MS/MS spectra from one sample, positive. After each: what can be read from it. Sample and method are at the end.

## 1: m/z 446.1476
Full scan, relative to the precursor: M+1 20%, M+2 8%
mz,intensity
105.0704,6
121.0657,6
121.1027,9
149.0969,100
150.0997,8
Ranked ion formulas (unconfirmed): C21H25N3O6P+ (score 0.11, explains 96%). Fragments with one fitting formula: 121.1027 C9H13+, 105.0704 C8H9+. Observed at 3.0 min. CE 15.

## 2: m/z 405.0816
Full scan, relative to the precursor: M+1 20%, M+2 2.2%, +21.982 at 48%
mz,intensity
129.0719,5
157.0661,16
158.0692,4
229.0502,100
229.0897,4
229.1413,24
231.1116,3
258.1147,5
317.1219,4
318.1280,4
Best ion formula, uncertain: C19H17O10+. Observed at 2.6 min. CE 15.
Possible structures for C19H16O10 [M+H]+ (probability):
- 0.10 O=C(O)C1OC(Oc2ccc3c(c2)oc(=O)c2cc(O)ccc23)C(O)C(O)C1O
- 0.06 Euxanthic acid, O=C(O)C1OC(Oc2ccc3oc4cccc(O)c4c(=O)c3c2)C(O)C(O)C1O
- 0.04 O=C(O)C1OC(Oc2ccc3c(=O)oc4cc(O)ccc4c3c2)C(O)C(O)C1O
- 0.04 O=C(O)C1OC(Oc2ccc3c(c2)oc(=O)c2ccc(O)cc23)C(O)C(O)C1O
- 0.03 urolithin A 8-O-glucuronide, O=C(O)C1OC(Oc2ccc3c(c2)c(=O)oc2cc(O)ccc23)C(O)C(O)C1O
- 0.73 none of these
Peak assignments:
- 229.0502 C13H9O4+
- 157.0661 C11H9O+

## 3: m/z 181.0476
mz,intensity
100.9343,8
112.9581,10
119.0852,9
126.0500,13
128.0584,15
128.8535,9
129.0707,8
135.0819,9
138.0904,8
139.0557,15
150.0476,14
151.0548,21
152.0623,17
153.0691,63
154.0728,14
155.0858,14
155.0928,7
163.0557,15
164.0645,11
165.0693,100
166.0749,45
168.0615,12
No confident match or formula. The spectrum may be mixed. Observed at 3.9 min. CE 15.

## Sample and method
MS platform: Waters SYNAPT G2-S
